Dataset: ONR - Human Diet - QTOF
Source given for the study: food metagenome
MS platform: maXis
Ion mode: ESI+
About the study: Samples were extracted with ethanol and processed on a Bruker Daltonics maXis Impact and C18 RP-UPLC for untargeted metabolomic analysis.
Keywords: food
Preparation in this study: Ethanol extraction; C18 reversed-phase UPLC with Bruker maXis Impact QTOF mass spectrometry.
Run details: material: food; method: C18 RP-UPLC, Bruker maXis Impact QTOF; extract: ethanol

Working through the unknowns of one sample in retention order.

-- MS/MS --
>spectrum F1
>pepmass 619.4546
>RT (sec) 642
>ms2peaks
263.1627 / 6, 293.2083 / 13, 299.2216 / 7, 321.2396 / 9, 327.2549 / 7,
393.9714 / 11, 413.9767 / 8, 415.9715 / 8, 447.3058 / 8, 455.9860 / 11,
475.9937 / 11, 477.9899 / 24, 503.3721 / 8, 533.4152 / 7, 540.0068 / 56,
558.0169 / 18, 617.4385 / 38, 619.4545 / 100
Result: Tentative composition C35H64NaO7+.

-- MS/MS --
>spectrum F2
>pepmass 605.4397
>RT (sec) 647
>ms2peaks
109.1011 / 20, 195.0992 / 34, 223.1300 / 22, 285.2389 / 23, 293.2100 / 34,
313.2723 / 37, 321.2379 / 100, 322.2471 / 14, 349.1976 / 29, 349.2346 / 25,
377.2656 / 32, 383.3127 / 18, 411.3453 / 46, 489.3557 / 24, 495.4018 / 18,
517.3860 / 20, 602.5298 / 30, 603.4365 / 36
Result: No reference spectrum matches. No confident formula. Small ions: 109.1011 C8H13+.

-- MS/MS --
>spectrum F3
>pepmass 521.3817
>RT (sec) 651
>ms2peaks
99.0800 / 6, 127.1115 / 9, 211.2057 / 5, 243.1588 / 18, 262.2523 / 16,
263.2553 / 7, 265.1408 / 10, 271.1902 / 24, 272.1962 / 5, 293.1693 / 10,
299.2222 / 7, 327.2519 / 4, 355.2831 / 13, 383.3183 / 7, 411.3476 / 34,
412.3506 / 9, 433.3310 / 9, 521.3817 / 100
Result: Ion C29H54NaO6+, likely [M+Na]+ of C29H54O6; structure open. Class: Glycerolipids.
Peak formulas, by exact mass: 521.3817 = C29H54NaO6+ precursor; 433.3310 = C27H45O4+ loss of C2H9NaO2; 411.3476 = C25H47O4+ loss of C4H7NaO2; 327.2519 = C19H35O4+ loss of C10H19NaO2; 299.2222 = C17H31O4+; 271.1902 = C15H27O4+; 265.1408 = C13H22NaO4+; 243.1588 = C13H23O4+; 211.2057 = C14H27O+; 127.1115 = C8H15O+; 99.0800 = C6H11O+

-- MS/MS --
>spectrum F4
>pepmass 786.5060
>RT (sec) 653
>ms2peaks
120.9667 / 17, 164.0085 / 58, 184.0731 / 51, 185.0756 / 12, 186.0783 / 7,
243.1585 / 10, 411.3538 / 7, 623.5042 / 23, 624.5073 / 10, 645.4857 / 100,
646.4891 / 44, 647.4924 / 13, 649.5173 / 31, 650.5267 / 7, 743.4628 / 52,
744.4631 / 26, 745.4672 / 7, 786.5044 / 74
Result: The ion is C43H74NNaO8P+. Class: Glycerophospholipids.
Peak formulas, by exact mass: 786.5044 = C43H74NNaO8P+ precursor; 743.4628 = C41H69NaO8P+ loss of C2H5N; 649.5173 = C41H70NaO4+ loss of C2H4NO4P; 623.5042 = C41H67O4+ loss of C2H7NNaO4P; 243.1585 = C13H23O4+; 164.0085 = C2H8NNaO4P+

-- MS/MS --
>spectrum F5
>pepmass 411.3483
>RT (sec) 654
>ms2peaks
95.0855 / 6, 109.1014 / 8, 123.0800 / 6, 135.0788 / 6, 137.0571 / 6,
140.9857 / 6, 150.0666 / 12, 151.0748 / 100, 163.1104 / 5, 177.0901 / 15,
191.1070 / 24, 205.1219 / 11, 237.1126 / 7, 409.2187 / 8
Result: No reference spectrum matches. No confident formula. Small ions: 123.0800 C8H11O+, 109.1014 C8H13+, 95.0855 C7H11+.

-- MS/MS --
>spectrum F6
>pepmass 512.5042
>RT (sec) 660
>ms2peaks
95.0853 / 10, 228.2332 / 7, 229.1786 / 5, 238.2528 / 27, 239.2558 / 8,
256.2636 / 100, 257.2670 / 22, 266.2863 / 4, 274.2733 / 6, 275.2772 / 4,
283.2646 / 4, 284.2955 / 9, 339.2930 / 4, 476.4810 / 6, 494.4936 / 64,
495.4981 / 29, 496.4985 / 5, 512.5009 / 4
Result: Ion C32H66NO3+, likely [M+H]+ of C32H65NO3; structure open. Class: Sphingolipids.
Peak formulas, by exact mass: 512.5009 = C32H66NO3+ precursor; 494.4936 = C32H64NO2+ loss of H2O; 476.4810 = C32H62NO+ loss of 2 H2O; 284.2955 = C18H38NO+; 274.2733 = C16H36NO2+; 256.2636 = C16H34NO+; 238.2528 = C16H32N+; 95.0853 = C7H11+

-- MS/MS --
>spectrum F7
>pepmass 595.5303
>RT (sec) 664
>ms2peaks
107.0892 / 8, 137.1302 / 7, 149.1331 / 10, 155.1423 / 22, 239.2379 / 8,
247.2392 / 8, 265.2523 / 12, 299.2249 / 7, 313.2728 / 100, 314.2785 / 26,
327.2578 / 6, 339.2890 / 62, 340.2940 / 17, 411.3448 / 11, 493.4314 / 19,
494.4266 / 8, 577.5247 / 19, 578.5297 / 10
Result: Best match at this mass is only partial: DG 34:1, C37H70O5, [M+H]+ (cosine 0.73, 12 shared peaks). Tentative formulas, best first: C37H71O5+ (31% of fragment height).

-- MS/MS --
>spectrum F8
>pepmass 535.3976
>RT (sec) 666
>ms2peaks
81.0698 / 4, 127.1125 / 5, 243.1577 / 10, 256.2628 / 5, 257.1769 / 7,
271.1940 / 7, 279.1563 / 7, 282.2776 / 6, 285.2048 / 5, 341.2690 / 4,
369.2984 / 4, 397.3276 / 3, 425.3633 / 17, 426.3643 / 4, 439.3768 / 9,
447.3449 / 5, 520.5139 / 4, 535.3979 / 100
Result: Tentative composition C30H56NaO6+.
Peak formulas, by exact mass: 535.3979 = C30H56NaO6+ precursor; 447.3449 = C26H48NaO4+ loss of C4H8O2; 425.3633 = C26H49O4+ loss of C4H7NaO2; 397.3276 = C22H46NaO4+ loss of C8H10O2; 369.2984 = C20H42NaO4+ loss of C10H14O2; 341.2690 = C20H37O4+ loss of C10H19NaO2; 279.1563 = C14H24NaO4+; 243.1577 = C11H24NaO4+; 127.1125 = C8H15O+; 81.0698 = C6H9+

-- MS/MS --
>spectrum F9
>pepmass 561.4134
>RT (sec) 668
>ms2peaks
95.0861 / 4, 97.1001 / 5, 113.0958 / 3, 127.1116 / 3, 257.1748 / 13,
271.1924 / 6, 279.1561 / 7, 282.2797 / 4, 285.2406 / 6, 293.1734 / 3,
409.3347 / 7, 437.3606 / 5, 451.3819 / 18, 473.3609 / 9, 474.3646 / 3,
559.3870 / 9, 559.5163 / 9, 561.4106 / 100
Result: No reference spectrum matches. No confident formula. Small ions: 127.1116 C8H15O+, 113.0958 C7H13O+, 95.0861 C7H11+.

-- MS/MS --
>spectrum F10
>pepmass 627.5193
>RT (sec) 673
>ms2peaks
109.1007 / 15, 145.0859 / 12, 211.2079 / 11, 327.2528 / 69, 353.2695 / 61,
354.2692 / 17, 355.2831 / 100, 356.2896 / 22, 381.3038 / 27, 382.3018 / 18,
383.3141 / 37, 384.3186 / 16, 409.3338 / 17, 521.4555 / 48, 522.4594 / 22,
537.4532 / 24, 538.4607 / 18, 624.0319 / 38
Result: Tentative composition C37H71O7+.
Peak formulas, by exact mass: 537.4532 = C33H61O5+ loss of C4H10O2; 521.4555 = C33H61O4+ loss of C4H10O3; 355.2831 = C21H39O4+; 353.2695 = C21H37O4+; 327.2528 = C19H35O4+; 145.0859 = C7H13O3+; 109.1007 = C8H13+

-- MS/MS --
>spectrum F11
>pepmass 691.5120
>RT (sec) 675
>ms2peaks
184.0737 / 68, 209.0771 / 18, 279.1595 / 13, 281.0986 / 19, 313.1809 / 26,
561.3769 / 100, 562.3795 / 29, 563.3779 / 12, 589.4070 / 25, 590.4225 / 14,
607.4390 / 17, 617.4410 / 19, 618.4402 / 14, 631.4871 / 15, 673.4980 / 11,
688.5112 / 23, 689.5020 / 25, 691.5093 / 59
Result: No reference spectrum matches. No confident formula.

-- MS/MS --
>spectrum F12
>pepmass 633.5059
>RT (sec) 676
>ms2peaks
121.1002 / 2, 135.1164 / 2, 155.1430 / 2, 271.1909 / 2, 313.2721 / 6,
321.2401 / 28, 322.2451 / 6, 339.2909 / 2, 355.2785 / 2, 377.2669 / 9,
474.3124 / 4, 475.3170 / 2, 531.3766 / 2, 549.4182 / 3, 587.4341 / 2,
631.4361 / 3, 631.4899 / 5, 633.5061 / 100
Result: Ion C37H70NaO6+, likely [M+Na]+ of C37H70O6; structure open. Class: Glycerolipids. A better scan would help confirm this.
Peak formulas, by exact mass: 633.5061 = C37H70NaO6+ precursor; 377.2669 = C21H38NaO4+; 321.2401 = C18H34NaO3+; 271.1909 = C15H27O4+; 155.1430 = C10H19O+; 135.1164 = C10H15+; 121.1002 = C9H13+

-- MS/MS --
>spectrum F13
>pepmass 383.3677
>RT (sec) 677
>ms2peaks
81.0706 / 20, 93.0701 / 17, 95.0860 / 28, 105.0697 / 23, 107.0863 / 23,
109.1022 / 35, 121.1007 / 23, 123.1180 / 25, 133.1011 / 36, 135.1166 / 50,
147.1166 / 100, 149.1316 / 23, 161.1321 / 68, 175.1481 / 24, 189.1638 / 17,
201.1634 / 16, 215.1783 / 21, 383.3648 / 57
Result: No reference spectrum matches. Tentative formulas, best first: C28H47+ (64% of fragment height). Assuming C28H47+: assigned ions: 201.1634 C15H21+, 189.1638 C14H21+, 175.1481 C13H19+, 161.1321 C12H17+, 149.1316 C11H17+, 147.1166 C11H15+, 135.1166 C10H15+, 133.1011 C10H13+, 121.1007 C9H13+, 107.0863 C8H11+, 105.0697 C8H9+, 95.0860 C7H11+, 93.0701 C7H9+, 81.0706 C6H9+.

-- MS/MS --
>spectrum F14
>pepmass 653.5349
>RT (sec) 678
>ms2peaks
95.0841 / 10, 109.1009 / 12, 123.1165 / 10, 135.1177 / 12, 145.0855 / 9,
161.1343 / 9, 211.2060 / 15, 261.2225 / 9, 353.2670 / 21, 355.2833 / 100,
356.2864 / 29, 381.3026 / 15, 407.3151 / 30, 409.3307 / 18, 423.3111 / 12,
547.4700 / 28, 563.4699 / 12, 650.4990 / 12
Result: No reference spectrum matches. No confident formula. Small ions: 145.0855 C7H13O3+, 123.1165 C9H15+, 109.1009 C8H13+.

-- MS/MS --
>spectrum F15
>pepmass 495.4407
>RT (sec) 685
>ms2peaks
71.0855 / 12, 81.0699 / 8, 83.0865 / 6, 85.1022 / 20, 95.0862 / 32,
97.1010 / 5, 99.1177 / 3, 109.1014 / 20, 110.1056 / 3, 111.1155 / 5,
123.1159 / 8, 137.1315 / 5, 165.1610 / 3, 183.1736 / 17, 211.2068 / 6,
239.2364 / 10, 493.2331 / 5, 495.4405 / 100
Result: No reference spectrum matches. No confident formula. Small ions: 109.1014 C8H13+, 97.1010 C7H13+, 81.0699 C6H9+, 71.0855 C5H11+.

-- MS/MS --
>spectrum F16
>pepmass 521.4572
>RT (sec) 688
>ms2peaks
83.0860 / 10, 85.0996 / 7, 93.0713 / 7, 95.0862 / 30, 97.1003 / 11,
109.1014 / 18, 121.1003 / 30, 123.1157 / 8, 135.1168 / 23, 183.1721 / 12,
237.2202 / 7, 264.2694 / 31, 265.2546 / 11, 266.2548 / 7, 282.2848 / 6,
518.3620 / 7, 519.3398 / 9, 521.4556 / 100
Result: Tentative composition C33H61O4+.

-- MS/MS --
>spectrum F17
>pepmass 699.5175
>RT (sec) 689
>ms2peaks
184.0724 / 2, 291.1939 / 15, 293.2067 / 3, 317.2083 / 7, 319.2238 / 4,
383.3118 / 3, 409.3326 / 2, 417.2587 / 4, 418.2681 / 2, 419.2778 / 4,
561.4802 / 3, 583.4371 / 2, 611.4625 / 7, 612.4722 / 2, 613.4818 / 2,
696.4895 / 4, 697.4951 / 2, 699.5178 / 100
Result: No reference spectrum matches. No confident formula.

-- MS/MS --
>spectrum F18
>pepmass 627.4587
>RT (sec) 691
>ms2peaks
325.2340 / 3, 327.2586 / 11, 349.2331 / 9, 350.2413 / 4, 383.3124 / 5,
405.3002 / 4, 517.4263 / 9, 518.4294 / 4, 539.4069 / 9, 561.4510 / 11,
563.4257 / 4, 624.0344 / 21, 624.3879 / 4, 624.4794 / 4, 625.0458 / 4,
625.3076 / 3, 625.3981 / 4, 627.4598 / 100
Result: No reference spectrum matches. No confident formula.

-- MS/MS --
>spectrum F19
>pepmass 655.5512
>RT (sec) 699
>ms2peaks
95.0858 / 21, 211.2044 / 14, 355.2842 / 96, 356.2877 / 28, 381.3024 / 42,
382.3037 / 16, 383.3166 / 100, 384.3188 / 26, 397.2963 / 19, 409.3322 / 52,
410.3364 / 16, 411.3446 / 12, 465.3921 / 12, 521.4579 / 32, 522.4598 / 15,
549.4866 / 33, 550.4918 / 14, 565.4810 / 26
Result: Tentative composition C39H75O7+.
Peak formulas, by exact mass: 565.4810 = C35H65O5+ loss of C4H10O2; 549.4866 = C35H65O4+ loss of C4H10O3; 521.4579 = C33H61O4+ loss of C6H14O3; 409.3322 = C25H45O4+; 397.2963 = C23H41O5+; 383.3166 = C23H43O4+; 355.2842 = C21H39O4+; 95.0858 = C7H11+

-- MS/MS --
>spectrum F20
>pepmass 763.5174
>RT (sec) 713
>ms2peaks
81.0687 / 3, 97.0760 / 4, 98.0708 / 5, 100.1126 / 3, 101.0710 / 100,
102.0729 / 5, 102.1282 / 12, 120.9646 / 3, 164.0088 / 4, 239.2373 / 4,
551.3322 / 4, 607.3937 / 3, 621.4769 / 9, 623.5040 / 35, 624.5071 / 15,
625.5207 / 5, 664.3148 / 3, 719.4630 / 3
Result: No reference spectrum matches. No confident formula. Small ions: 102.1282 C6H16N+, 101.0710 C4H9N2O+.

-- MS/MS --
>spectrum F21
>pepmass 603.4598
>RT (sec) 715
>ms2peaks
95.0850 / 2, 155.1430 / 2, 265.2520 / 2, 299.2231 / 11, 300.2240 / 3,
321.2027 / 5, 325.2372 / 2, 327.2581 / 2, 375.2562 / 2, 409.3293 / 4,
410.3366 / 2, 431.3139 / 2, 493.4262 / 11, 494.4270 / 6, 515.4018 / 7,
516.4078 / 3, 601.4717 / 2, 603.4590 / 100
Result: Tentative composition C35H64NaO6+.

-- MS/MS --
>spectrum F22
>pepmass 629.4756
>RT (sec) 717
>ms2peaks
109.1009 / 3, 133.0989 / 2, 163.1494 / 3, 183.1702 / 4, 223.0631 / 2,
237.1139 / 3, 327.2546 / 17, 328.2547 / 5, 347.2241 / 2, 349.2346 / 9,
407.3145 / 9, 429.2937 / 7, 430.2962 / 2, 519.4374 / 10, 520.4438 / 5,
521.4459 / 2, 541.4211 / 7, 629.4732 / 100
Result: The ion is C37H66NaO6+.

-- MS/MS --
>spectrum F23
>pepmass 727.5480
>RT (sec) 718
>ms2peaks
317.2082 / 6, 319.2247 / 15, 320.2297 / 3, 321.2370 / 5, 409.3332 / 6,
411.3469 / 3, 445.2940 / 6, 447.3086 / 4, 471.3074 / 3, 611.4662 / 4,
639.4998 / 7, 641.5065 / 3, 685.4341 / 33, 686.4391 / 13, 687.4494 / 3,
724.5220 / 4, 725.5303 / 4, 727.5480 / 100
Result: Tentative composition C43H76NaO7+.

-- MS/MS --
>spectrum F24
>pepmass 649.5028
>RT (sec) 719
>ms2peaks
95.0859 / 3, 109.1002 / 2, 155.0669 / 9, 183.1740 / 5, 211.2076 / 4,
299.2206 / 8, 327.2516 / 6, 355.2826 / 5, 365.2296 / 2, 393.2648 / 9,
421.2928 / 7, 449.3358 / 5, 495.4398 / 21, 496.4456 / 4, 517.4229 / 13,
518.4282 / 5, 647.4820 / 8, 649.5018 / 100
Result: Tentative composition C37H70NaO7+.
Peak formulas, by exact mass: 649.5018 = C37H70NaO7+ precursor; 517.4229 = C31H58NaO4+ loss of C6H12O3; 421.2928 = C23H42NaO5+; 365.2296 = C19H34NaO5+; 355.2826 = C19H40NaO4+; 327.2516 = C17H36NaO4+; 299.2206 = C17H31O4+; 183.1740 = C12H23O+; 95.0859 = C7H11+

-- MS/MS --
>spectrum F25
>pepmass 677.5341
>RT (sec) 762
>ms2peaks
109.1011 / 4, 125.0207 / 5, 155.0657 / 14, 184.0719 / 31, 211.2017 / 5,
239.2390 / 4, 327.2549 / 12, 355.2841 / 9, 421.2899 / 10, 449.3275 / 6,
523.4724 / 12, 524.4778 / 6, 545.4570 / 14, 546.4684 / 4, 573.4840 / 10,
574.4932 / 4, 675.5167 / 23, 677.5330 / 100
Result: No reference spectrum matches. No confident formula. Small ions: 109.1011 C8H13+.
